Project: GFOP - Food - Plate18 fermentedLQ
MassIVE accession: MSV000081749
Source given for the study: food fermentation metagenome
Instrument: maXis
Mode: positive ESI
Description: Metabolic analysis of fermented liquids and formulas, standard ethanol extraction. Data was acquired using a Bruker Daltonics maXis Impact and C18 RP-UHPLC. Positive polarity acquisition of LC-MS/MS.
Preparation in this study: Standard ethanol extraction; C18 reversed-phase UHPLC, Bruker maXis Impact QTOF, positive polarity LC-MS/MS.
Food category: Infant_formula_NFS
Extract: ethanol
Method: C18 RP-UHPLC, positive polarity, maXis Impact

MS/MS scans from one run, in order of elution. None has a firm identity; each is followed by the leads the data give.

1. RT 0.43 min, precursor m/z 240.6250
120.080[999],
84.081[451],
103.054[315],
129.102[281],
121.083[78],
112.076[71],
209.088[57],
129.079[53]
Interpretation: Unassigned.

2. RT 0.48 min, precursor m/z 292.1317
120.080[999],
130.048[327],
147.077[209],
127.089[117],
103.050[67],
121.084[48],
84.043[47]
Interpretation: Small ions: 120.080 C8H10N+, 103.050 C3H7N2O2+. Commonly read as 120.080 (phenylalanine immonium), though other structures fit.

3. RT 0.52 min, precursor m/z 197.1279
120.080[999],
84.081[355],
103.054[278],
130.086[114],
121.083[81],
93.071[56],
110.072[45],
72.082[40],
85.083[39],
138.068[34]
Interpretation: [M+NH4]+ of C10H13NO2; a weak lead is Methyl l-phenylalaninate, COC(=O)C(N)Cc1ccccc1 or something close to it.
Ranked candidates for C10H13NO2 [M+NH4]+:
  Methyl l-phenylalaninate, COC(=O)C(N)Cc1ccccc1 (42%)
  N-(2-hydroxy-2-phenylethyl)acetamide, CC(=O)NCC(O)c1ccccc1 (4%)
  not listed (54%)
Annotated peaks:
  130.086 C6H12NO2+ (C4H5N lost)
  120.080 C8H10N+ (C2H7NO2 lost)
  103.054 C8H7+ (C2H10N2O2 lost)
  93.071 C7H9+
  84.081 C5H10N+

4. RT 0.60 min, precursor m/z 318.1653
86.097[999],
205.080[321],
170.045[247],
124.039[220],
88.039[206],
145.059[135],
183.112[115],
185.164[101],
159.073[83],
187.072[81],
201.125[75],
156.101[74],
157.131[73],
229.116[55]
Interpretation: [M+H]+ of C13H23N3O6; a weak lead is Ile-Asp-Ala, CCC(C)C(N)C(=O)NC(CC(=O)O)C(=O)NC(C)C(=O)O or something close to it.
Ranked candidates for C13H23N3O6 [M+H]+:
  Ile-Asp-Ala, CCC(C)C(N)C(=O)NC(CC(=O)O)C(=O)NC(C)C(=O)O (43%)
  Leu-Asp-Ala, CC(C)CC(N)C(=O)NC(CC(=O)O)C(=O)NC(C)C(=O)O (9%)
  not listed (48%)
Annotated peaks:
  201.125 C9H17N2O3+
  187.072 C7H11N2O4+
  185.164 C10H21N2O+
  183.112 C9H15N2O2+
  170.045 C7H8NO4+
  156.101 C8H14NO2+
  124.039 C6H6NO2+
  88.039 C3H6NO2+
  86.097 C5H12N+

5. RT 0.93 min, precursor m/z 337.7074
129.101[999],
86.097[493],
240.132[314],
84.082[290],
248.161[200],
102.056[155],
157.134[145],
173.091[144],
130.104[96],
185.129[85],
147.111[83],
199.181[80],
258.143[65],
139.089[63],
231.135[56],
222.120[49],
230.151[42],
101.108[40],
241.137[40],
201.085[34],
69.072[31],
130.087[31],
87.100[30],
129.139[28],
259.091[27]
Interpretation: Small ions: 102.056 C4H8NO2+, 86.097 C5H12N+, 84.082 C5H10N+. Commonly read as 86.097 (leucine or isoleucine immonium), 84.082 (lysine or pipecolate immonium), though other structures fit.

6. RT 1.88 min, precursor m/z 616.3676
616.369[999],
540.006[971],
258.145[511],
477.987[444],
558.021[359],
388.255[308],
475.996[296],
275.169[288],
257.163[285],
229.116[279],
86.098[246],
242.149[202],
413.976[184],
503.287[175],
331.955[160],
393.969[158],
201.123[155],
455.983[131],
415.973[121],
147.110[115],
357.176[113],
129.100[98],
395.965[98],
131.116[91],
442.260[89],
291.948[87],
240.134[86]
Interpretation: Best ion formula, uncertain: C27H50N7O9+.

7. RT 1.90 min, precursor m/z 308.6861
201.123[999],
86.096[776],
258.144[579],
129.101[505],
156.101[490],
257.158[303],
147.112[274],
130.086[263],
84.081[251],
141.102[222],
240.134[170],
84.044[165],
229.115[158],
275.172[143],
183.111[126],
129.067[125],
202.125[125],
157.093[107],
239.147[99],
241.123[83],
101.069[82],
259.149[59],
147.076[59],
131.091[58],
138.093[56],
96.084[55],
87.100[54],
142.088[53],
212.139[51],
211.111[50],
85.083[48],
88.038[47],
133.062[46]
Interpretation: Small ions: 86.096 C5H12N+, 84.081 C5H10N+, 84.044 C4H6NO+. Commonly read as 86.096 (leucine or isoleucine immonium), 84.081 (lysine or pipecolate immonium), 84.044 (glutamate or glutamine fragment), though other structures fit.

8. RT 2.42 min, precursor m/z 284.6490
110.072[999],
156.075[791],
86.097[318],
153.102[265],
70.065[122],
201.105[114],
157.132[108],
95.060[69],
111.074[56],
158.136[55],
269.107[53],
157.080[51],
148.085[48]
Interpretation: Small ions: 70.065 C4H8N+.
